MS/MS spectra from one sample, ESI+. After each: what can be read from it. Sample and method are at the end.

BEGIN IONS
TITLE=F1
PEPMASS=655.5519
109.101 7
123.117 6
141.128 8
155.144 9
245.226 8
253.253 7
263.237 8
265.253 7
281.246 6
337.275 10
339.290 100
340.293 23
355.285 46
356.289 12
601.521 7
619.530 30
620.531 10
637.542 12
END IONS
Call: Best ion formula, uncertain: C39H75O7+. Retention time: 640 s.
Peak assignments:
637.542 C39H73O6+ (H2O lost)
619.530 C39H71O5+ (2 H2O lost)
601.521 C39H69O4+ (3 H2O lost)
355.285 C21H39O4+
339.290 C21H39O3+
337.275 C21H37O3+
265.253 C18H33O+
263.237 C18H31O+
253.253 C17H33O+
245.226 C18H29+
155.144 C10H19O+
141.128 C9H17O+
123.117 C9H15+
109.101 C8H13+

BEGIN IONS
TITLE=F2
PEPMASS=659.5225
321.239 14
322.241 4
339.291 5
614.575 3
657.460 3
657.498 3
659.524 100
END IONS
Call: Ion C39H72NaO6+, likely [M+Na]+ of C39H72O6; structure open. This scan alone may not settle the call. Retention time: 693 s.
Peak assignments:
659.524 C39H72NaO6+ (precursor)
339.291 C21H39O3+
321.239 C18H34NaO3+

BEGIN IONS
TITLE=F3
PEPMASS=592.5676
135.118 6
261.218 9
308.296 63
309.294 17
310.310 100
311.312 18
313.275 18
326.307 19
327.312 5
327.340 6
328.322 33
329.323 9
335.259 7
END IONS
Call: [M+H]+ of C38H73NO3; a weak lead is 2-(octadecanoylamino)ethyl (Z)-octadec-9-enoate, CCCCCCCCC=CCCCCCCCC(=O)OCCNC(=O)CCCCCCCCCCCCCCCCC or something close to it. Likely class: Fatty Acyls. Retention time: 643 s.
Peak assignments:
328.322 C20H42NO2+
326.307 C20H40NO2+
313.275 C19H37O3+
310.310 C20H40NO+
308.296 C20H38NO+
135.118 C10H15+
Ranked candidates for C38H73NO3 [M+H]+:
2-(octadecanoylamino)ethyl (Z)-octadec-9-enoate, CCCCCCCCC=CCCCCCCCC(=O)OCCNC(=O)CCCCCCCCCCCCCCCCC: 0.55
N-(2-hydroxyethyl)-N-[(Z)-octadec-9-enoyl]octadecanamide, CCCCCCCCC=CCCCCCCCC(=O)N(CCO)C(=O)CCCCCCCCCCCCCCCCC: 0.08
not listed: 0.37

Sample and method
Source given for the study: food metagenome
Acquired on: maXis
Preparation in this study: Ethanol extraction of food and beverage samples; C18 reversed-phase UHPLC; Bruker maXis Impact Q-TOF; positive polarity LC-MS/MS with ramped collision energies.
Material: food and beverage
Method: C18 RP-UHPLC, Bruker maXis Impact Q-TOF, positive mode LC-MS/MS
Extract: ethanol
Study: Global Foodomics dataset 3500
